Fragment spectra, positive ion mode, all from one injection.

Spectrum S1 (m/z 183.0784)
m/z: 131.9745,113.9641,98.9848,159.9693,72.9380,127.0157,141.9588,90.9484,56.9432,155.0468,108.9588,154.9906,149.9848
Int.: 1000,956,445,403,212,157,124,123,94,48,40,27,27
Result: Best ion formula, uncertain: C6H16O4P+. A better scan would help confirm this. Much of the strong signal is not assigned to this ion. It comes off at 105 s.

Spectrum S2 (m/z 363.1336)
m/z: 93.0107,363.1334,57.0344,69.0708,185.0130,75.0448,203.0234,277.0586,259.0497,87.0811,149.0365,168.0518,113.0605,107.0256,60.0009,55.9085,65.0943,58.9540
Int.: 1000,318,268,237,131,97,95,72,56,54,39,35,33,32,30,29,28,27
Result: Low-mass fragments fit 87.0811 C5H11O+, 75.0448 C3H7O2+. Formula: undetermined. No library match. It comes off at 145 s.

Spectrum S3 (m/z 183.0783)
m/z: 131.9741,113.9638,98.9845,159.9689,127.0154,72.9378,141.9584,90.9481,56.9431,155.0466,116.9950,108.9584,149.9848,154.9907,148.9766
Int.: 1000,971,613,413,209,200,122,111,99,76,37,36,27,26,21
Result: Best ion formula, uncertain: C6H16O4P+. The call may need more than this one scan. Much of the strong signal is not assigned to this ion. It comes off at 90 s.

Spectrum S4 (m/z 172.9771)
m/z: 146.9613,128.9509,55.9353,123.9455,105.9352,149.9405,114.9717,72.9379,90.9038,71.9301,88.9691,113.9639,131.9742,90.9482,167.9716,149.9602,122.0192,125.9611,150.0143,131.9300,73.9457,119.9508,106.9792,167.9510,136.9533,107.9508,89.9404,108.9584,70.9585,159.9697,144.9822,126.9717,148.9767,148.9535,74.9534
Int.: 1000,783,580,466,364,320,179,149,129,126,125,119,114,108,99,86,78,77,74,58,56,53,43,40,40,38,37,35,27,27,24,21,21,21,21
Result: Likely inorganic or metal-containing ion. Confidence 0.80. It comes off at 16 s.

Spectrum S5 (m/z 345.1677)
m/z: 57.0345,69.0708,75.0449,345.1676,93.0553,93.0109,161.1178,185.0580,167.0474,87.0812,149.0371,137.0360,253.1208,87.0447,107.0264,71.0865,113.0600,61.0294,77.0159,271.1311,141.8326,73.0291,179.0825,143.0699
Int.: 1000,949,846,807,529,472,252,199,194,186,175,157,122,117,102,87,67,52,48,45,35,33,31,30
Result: Low-mass fragments fit 161.1178 C8H17O3+, 113.0600 C6H9O2+, 93.0553 C3H9O3+, 87.0812 C5H11O+, 87.0447 C4H7O2+, 75.0449 C3H7O2+. Formula: undetermined. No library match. It comes off at 104 s.

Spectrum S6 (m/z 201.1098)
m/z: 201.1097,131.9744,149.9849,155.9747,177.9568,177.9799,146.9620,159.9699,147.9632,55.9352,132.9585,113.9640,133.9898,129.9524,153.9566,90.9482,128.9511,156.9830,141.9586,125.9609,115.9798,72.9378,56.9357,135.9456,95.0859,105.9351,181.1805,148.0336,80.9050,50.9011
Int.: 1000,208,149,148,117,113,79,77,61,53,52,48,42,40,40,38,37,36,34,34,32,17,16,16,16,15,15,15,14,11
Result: Likely inorganic or metal-containing ion. Confidence 0.80. It comes off at 47 s.

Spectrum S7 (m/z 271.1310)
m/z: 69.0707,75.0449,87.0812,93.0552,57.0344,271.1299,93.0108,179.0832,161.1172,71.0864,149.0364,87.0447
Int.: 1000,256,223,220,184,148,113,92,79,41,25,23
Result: Formula candidates: C10H24O6P+ (score 0.61, explains 66%). The first would be C10H23O6P as [M+H]+. Assuming C10H24O6P+: assigned ions: 179.0832 C7H16O3P+, 161.1172 C8H17O3+, 93.0552 C3H9O3+, 87.0812 C5H11O+, 75.0449 C3H7O2+, 71.0864 C5H11+, 69.0707 C5H9+, 57.0344 C3H5O+. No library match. It comes off at 103 s.

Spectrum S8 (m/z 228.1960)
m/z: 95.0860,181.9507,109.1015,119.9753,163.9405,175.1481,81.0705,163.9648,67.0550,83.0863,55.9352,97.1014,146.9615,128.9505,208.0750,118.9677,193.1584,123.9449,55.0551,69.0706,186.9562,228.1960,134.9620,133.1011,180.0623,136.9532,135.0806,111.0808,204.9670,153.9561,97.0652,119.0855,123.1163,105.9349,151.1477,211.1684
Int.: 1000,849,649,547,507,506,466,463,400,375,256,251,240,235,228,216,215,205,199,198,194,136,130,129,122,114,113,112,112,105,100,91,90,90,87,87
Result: Ion formula C13H26NO2+; adduct and structure open. It comes off at 164 s.

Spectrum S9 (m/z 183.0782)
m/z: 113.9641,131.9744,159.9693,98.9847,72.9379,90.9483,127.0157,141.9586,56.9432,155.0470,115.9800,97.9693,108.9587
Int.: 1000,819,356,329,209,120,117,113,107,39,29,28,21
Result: Best ion formula, uncertain: C6H16O4P+. Much of the strong signal is not assigned to this ion. It comes off at 74 s.

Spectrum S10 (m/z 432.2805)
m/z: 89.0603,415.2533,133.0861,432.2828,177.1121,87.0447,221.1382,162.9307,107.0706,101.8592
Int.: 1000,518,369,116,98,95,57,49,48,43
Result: [M+NH4]+ of C18H38O10, probably Nonaethylene glycol, OCCOCCOCCOCCOCCOCCOCCOCCOCCO. Class: Organooxygen compounds. Confidence 0.87. It comes off at 58 s.
Candidates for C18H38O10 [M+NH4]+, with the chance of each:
- Nonaethylene glycol, OCCOCCOCCOCCOCCOCCOCCOCCOCCO, p=87%
- not listed, p=13%
Peaks:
- m/z 87.0447 C4H7O2+
- m/z 89.0603 C4H9O2+ (*CCOCCO)
- m/z 107.0706 C4H11O3+ (*OCCOCCO)
- m/z 133.0861 C6H13O3+ (*CCOCCOCCO)
- m/z 177.1121 C8H17O4+ (*CCOCCOCCOCCO)
- m/z 432.2828 C18H42NO10+ precursor

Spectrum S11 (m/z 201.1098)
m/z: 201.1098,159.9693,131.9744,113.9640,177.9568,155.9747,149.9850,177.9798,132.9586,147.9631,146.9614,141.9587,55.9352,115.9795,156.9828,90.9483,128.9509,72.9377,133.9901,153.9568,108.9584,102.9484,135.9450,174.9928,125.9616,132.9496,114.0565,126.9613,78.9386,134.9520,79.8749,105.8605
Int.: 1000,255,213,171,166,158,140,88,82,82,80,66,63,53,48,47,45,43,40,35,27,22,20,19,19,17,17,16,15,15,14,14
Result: Likely inorganic or metal-containing ion. Confidence 0.80. It comes off at 39 s.

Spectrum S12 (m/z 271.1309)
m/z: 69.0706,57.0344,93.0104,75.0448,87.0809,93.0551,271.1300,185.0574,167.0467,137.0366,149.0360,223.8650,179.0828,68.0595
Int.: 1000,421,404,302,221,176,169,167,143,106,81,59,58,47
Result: Low-mass fragments fit 93.0551 C3H9O3+, 87.0809 C5H11O+, 75.0448 C3H7O2+, 69.0706 C5H9+. Formula: undetermined. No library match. It comes off at 96 s.

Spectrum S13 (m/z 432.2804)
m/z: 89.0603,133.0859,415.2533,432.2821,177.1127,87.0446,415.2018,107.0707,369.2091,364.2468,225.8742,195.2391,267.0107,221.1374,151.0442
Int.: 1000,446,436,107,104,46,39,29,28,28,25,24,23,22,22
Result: [M+NH4]+ of C18H38O10, probably Nonaethylene glycol, OCCOCCOCCOCCOCCOCCOCCOCCOCCO. Class: Organooxygen compounds. Confidence 0.87. It comes off at 66 s.
Candidates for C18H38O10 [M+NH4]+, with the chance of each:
- Nonaethylene glycol, OCCOCCOCCOCCOCCOCCOCCOCCOCCO, p=87%
- not listed, p=13%
Peaks:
- m/z 87.0446 C4H7O2+
- m/z 89.0603 C4H9O2+ (*CCOCCO)
- m/z 133.0859 C6H13O3+ (*CCOCCOCCO)
- m/z 177.1127 C8H17O4+ (*CCOCCOCCOCCO)
- m/z 432.2821 C18H42NO10+ precursor

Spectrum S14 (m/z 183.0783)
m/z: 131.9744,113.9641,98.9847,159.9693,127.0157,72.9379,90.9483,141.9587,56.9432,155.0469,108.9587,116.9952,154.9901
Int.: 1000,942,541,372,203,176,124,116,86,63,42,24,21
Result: Best ion formula, uncertain: C6H16O4P+. The call may need more than this one scan. Much of the strong signal is not assigned to this ion. It comes off at 98 s.

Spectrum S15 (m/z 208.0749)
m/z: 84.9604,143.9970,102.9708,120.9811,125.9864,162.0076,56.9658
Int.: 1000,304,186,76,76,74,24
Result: Likely calcium adduct ion: CaC8H17O2Na+. Confidence 0.73. It comes off at 151 s.

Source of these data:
Organism or sample type: Solanum tuberosum
Instrument: Orbitrap
Extract: methanol with 1% acetic acid
Material: tuber skin (periderm)
Tags: Solanum tuberosum, Colletotrichum coccodes, plant-pathogen interaction
Accession: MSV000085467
